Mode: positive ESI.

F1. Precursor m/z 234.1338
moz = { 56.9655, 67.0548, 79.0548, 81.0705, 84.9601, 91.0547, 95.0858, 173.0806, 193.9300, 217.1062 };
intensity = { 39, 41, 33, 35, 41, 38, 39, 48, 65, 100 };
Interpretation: Ion formula probably C10H20NO5+. Another ion of the same compound would help confirm this. Estimated probability 0.61. Retention time: 137 s.
Assigned peaks: 67.0548 C5H7+ | 79.0548 C6H7+ | 81.0705 C6H9+ | 91.0547 C7H7+ | 95.0858 C7H11+ | 173.0806 C8H13O4+

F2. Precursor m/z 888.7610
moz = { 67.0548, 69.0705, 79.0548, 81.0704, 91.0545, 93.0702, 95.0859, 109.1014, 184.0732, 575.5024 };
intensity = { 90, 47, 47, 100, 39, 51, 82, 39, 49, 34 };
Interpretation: Small ions: 109.1014 C8H13+, 95.0859 C7H11+, 93.0702 C7H9+, 91.0545 C7H7+, 81.0704 C6H9+, 79.0548 C6H7+, 69.0705 C5H9+, 67.0548 C5H7+. Commonly read as 91.0545 (benzyl or tropylium), though other structures fit. Retention time: 286 s.

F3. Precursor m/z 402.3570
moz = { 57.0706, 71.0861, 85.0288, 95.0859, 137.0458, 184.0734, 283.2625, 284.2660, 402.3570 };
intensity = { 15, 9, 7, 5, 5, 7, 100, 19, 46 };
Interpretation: Composition C23H48NO4+; not identified further. Retention time: 172 s.

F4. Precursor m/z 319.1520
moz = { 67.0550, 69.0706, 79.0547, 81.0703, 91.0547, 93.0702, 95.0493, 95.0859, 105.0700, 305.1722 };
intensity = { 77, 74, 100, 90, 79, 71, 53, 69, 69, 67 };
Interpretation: Small ions: 105.0700 C8H9+, 95.0859 C7H11+, 95.0493 C6H7O+, 93.0702 C7H9+, 91.0547 C7H7+, 81.0703 C6H9+, 79.0547 C6H7+, 69.0706 C5H9+, 67.0550 C5H7+. Commonly read as 91.0547 (benzyl or tropylium), though other structures fit. Retention time: 146 s.

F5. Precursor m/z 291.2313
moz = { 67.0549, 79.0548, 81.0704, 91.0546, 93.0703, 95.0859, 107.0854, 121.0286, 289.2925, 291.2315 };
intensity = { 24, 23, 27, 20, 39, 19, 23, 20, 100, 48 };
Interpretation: Small ions: 107.0854 C8H11+, 95.0859 C7H11+, 93.0703 C7H9+, 91.0546 C7H7+, 81.0704 C6H9+, 79.0548 C6H7+, 67.0549 C5H7+. Commonly read as 91.0546 (benzyl or tropylium), though other structures fit. Retention time: 177 s.

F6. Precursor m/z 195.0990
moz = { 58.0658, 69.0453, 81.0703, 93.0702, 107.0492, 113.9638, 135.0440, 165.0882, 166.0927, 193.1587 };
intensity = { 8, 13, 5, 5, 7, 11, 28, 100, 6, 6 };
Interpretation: Ion formula probably C9H16NaO3+. The call may need more than this one scan. Estimated probability 0.73. Retention time: 135 s.
Assigned peaks: 81.0703 C6H9+ | 93.0702 C7H9+ | 107.0492 C7H7O+ | 165.0882 C8H14NaO2+

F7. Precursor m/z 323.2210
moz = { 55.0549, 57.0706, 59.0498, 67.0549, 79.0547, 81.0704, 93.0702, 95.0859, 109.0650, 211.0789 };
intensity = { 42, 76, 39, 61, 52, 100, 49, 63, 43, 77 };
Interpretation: Small ions: 109.0650 C7H9O+, 95.0859 C7H11+, 93.0702 C7H9+, 81.0704 C6H9+, 79.0547 C6H7+, 67.0549 C5H7+, 59.0498 C3H7O+, 57.0706 C4H9+, 55.0549 C4H7+. Retention time: 164 s.

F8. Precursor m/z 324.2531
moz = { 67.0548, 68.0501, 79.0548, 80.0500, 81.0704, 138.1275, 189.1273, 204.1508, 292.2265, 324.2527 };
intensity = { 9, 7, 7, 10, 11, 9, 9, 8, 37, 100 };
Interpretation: Composition C19H34NO3+; not identified further. Estimated probability 1.00. Retention time: 153 s.
Assigned peaks: 67.0548 C5H7+ | 68.0501 C4H6N+ | 79.0548 C6H7+ | 80.0500 C5H6N+ | 81.0704 C6H9+ | 138.1275 C9H16N+ | 204.1508 C14H20O+• | 324.2527 precursor

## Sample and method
Species: Mus musculus
MS platform: Q Exactive
Material: heart slices
Extract: dichloromethane-methanol (3:1)
Method: C8 column, positive mode, Q Exactive
Title: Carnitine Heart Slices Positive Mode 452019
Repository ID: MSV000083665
